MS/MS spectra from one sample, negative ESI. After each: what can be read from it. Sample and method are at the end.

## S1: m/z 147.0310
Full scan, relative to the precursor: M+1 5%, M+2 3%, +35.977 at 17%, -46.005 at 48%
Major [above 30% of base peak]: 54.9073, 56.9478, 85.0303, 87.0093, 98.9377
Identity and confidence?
Tentative composition C6H3N4O-. A better scan would help confirm this. Some main peaks are unassigned, so the spectrum may be mixed. Elutes at 434 s. CE 53.

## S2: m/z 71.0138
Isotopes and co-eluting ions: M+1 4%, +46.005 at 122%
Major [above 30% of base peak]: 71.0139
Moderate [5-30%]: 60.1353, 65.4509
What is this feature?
Tentative composition C3H3O2-. Possibly formed in the source. Elutes at 437 s. CE 53.

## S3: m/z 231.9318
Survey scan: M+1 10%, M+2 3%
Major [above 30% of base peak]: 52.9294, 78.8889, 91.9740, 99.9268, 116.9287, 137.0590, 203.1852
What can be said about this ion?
Reads as inorganic or metal-containing ion. Estimated probability 0.65. Elutes at 439 s. CE 53.

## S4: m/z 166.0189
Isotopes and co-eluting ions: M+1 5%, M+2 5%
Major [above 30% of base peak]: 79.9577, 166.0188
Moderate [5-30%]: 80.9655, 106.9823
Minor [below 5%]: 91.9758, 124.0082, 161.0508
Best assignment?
Reads as inorganic or metal-containing ion. Estimated probability 0.80. Elutes at 440 s. CE 53.

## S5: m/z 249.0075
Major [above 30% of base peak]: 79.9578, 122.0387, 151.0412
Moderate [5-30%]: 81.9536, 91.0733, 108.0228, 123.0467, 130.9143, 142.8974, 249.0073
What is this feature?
Ion C8H9O7S-, likely [M-H]- of C8H10O7S; structure open. Likely class: Organic sulfuric acids and derivatives. Estimated probability 0.82. The spectrum may be mixed. Elutes at 440 s. CE 53.
Ranked candidates for C8H10O7S [M-H]-: O=S(=O)(O)Oc1cc(C(O)CO)ccc1O (in silico), p=0.14 | 3,4-Dihydroxyphenylglycol O-sulfate, O=S(=O)(O)Oc1ccc(C(O)CO)cc1O, p=0.10 | not listed, p=0.76
Peak assignments: 108.0228: C6H4O2-• | 122.0387: C7H6O2-• | 151.0412: C8H7O3- (loss of H2O4S) | 249.0073: C8H9O7S- precursor

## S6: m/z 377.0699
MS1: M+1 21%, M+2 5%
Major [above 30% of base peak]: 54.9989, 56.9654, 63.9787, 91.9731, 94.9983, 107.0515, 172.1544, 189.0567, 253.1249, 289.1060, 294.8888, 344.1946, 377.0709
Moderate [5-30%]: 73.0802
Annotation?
Ion C18H17O7S-, likely [M-H]- of C18H18O7S; structure open. Likely class: Furanoid lignans. A better scan would help confirm this. Estimated probability 0.91. Elutes at 443 s. CE 53.
Ranked candidates for C18H18O7S [M-H]-: Enterolactone 3''-sulfate, O=C1OCC(Cc2cccc(OS(=O)(=O)O)c2)C1Cc1cccc(O)c1, p=0.29 | Enterolactone 3'-sulfate, O=C1OCC(Cc2cccc(O)c2)C1Cc1cccc(OS(=O)(=O)O)c1, p=0.14 | not listed, p=0.57
Peak assignments: 94.9983: CH3O5- | 107.0515: C7H7O- | 189.0567: C11H9O3- | 253.1249: C17H17O2- | 377.0709: C18H17O7S- precursor

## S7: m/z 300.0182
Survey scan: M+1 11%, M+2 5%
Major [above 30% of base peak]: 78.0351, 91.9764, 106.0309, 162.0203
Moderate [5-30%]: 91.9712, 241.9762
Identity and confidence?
Tentative composition C11H10NO7S-. Estimated probability 0.64. Elutes at 443 s. CE 53.
Peak assignments: 78.0351: C5H4N- | 106.0309: C6H4NO-

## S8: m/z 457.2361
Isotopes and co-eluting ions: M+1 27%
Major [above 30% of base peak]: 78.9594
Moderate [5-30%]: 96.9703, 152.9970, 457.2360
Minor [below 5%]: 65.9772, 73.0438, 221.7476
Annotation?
Tentatively the lipid LPA 20:4 (C23H39O7P, [M-H]-). A better scan would help confirm this. Estimated probability 0.56. Elutes at 446 s. CE 53.
Peak assignments: 78.9594: O3P- | 96.9703: H2O4P- | 152.9970: C3H6O5P- | 457.2360: C23H38O7P- precursor

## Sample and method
Organism: Rattus norvegicus
Instrument: Thermo Q Exactive Orbitrap
Study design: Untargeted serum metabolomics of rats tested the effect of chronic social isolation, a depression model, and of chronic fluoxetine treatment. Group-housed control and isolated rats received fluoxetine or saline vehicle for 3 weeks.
Health: chronic social isolation (depression model)
Time: 3 weeks treatment
Material: serum
Treatment: fluoxetine
Dose: 15 mg/kg/day
Study: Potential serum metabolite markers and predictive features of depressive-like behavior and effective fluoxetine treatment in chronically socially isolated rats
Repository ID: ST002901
